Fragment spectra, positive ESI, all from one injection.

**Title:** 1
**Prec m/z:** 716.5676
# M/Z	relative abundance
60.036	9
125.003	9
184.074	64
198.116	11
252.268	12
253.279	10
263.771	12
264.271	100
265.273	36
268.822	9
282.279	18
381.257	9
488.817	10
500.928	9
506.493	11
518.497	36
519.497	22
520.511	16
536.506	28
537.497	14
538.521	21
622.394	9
Precursor loses C6H12O6 to 536.506. RT 12.8 min.

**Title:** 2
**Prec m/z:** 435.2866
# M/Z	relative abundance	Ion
97.969	7
109.100	8
113.000	100	CH6O4P+
124.120	9
136.998	7
139.018	9
140.897	11
142.938	8
154.971	8
155.019	7
169.025	85	C4H10O5P+
170.032	13
210.054	8
234.038	7
245.805	9
264.849	8
278.995	7
291.802	7
313.174	8
374.166	8
393.183	8
417.985	7
Best ion formula, uncertain: C22H44O6P+. RT 10.8 min.
Chance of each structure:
0.20 CCCCCCCCCCCCCCCCCC(=O)OCC(O)COP(=O)(O)OC as [M+H-H2O]+
0.03 (4-octadecanoyloxy-3-oxobutyl)phosphonic acid, CCCCCCCCCCCCCCCCCC(=O)OCC(=O)CCP(=O)(O)O as [M+H]+
0.77 other

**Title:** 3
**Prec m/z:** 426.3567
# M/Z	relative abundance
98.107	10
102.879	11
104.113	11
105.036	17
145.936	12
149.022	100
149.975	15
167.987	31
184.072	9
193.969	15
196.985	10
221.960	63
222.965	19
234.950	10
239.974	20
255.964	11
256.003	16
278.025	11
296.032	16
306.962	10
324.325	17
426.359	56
Best ion formula, uncertain: C25H48NO4+. Much of the strong signal is not assigned to this ion. RT 9.5 min.

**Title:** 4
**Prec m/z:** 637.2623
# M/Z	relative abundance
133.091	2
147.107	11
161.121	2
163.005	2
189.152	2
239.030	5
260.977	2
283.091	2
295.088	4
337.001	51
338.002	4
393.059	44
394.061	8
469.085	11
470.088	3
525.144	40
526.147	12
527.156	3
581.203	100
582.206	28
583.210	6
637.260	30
Tentative formulas, best first: C31H40F3N4O5S+ (87% of fragment height). RT 11.8 min.

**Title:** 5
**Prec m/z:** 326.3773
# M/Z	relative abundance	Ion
114.961	2
117.962	1
123.896	1
135.972	2
152.156	2
159.086	1
165.165	1
170.161	1
184.208	3
186.220	26	C12H28N+
187.224	6
188.236	1
189.003	1
192.906	1
218.868	1
220.877	3
233.898	2
261.889	2
275.012	2
311.358	2
320.298	2
326.377	100	precursor
[M]+ of C22H48N; a weak lead is Didecyl-dimethylammonium, CCCCCCCCCC[N+](C)(C)CCCCCCCCCC or something close to it. Class: Organonitrogen compounds. RT 10.1 min.
Chance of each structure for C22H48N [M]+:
0.58 Didecyl-dimethylammonium, CCCCCCCCCC[N+](C)(C)CCCCCCCCCC
0.42 other

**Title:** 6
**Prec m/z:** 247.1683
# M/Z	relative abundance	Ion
95.090	9
99.004	8
107.060	14
117.073	9
124.088	100
125.095	8	C8H13O+
134.075	7
136.087	8
145.967	7
148.090	30
149.088	9
158.983	6
162.106	10
163.064	6
164.167	13
165.115	11
169.019	7
182.093	9
189.116	15
216.893	7
232.144	8
236.073	8
Best ion formula, uncertain: C16H23O2+. This scan alone may not settle the call. RT 13.5 min.

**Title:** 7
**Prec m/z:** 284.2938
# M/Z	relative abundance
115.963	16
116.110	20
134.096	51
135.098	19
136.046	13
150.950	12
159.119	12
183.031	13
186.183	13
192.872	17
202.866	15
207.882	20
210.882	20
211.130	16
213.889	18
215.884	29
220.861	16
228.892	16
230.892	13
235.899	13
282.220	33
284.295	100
Best ion formula, uncertain: C18H38NO+. Much of the strong signal is not assigned to this ion. RT 11.4 min.

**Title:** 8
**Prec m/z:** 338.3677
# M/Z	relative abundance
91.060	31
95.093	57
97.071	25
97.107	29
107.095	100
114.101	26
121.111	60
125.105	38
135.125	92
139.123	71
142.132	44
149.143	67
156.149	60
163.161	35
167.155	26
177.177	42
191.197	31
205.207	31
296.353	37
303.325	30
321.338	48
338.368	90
No annotation. RT 12.5 min.

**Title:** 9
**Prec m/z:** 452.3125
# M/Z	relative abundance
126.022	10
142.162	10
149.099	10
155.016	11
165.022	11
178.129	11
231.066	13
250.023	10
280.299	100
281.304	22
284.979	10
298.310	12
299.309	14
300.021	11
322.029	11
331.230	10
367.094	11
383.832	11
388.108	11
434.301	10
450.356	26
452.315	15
Ion formula C22H47NO6P+; adduct and structure open. This scan alone may not settle the call. RT 9.2 min.

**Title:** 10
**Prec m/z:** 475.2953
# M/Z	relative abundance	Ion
130.995	10
134.984	12	C3H4O4P+
186.055	13
228.022	11
250.058	12
251.047	100
252.055	17	C12H13O4P+•
276.914	13
307.108	71	C16H20O4P+
308.112	39
309.134	10
311.135	10
339.247	13
351.750	11
351.787	10
363.170	53	C20H28O4P+
364.176	29
375.008	11
381.744	13
382.187	11
414.145	11
419.243	24
C28H44O4P+; most likely C28H43O4P as [M+H]+. No structure assigned. Class: Organic phosphoric acids and derivatives. RT 12.0 min.
Chance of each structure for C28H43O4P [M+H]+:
0.23 CC(C)(C)CC(C)(C)c1ccc(OP(=O)(O)Oc2ccc(C(C)(C)CC(C)(C)C)cc2)cc1
0.16 bis(4-tert-butylphenyl) 2-ethylhexyl phosphate, CCCCC(CC)COP(=O)(Oc1ccc(C(C)(C)C)cc1)Oc1ccc(C(C)(C)C)cc1
0.05 bis(4-octylphenyl) hydrogen phosphate, CCCCCCCCc1ccc(OP(=O)(O)Oc2ccc(CCCCCCCC)cc2)cc1
0.04 bis(2,4-ditert-butylphenyl) hydrogen phosphate, CC(C)(C)c1ccc(OP(=O)(O)Oc2ccc(C(C)(C)C)cc2C(C)(C)C)c(C(C)(C)C)c1
0.52 other

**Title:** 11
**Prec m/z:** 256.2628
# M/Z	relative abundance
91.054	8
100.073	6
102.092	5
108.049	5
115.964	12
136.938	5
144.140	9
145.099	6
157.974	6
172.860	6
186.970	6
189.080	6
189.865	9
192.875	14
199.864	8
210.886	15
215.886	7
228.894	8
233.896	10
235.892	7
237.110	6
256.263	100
Best ion formula, uncertain: C16H34NO+. RT 10.5 min.

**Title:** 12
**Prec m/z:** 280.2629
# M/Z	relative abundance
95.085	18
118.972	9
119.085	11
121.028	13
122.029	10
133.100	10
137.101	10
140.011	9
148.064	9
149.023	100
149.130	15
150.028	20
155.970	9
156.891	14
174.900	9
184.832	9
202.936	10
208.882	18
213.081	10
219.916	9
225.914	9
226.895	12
Best ion formula, uncertain: C18H34NO+. Much of the strong signal is not assigned to this ion. RT 10.2 min.

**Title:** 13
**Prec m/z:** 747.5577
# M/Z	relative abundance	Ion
111.117	3	C8H15+
120.080	3	C8H10N+
125.000	3	C2H6O4P+
134.087	3
153.163	3	C11H21+
184.073	40	C5H15NO4P+
185.070	4	C11H9N2O+
349.896	3
407.284	3
425.293	5
481.302	4	C22H46N2O7P+
543.307	3
561.503	3
569.800	3
606.545	3	C38H72NO4+
607.544	3
650.303	3
685.496	3
736.016	3
745.522	3
745.765	3
747.559	100	precursor
Best ion formula, uncertain: C40H80N2O8P+. This scan alone may not settle the call. RT 12.2 min.

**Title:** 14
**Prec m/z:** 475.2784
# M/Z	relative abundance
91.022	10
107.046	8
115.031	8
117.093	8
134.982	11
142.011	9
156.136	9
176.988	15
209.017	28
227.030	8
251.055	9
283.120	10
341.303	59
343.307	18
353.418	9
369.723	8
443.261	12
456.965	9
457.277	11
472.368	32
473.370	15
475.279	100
Best ion formula, uncertain: C22H45NaO7P+. RT 11.1 min.

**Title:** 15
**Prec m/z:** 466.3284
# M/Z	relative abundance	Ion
113.000	2
115.954	2
131.116	2
155.009	12	C3H8O5P+
198.051	2
199.064	2
210.057	2
266.292	2
292.090	2
294.315	100	C20H40N+
295.318	33
296.322	2
312.323	23
313.327	6
315.108	2
392.288	12
393.291	2
448.318	4
449.329	2
463.303	5
464.306	6
466.332	16	precursor
Likely the lipid LPE O-18:1 (C23H48NO6P, [M+H]+). This scan alone may not settle the call. RT 9.6 min.

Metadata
Organism: Homo sapiens
Instrument: maXis
Run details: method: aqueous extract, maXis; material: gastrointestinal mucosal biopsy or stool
Title: Human dataset
Accession: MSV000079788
